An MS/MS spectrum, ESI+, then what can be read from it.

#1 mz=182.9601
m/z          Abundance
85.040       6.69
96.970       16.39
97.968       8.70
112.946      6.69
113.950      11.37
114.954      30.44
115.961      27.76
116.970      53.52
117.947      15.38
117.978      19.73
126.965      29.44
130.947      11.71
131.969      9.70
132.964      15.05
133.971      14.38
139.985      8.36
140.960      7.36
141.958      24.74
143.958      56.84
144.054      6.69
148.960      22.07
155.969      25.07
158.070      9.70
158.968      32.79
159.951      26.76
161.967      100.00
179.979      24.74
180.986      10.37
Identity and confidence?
Likely inorganic or metal-containing ion. This scan alone may not settle the call. Confidence 0.70. tR 7.5 min.

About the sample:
MS platform: maXis
Run type: blank
Study: DrugMetabolism
MassIVE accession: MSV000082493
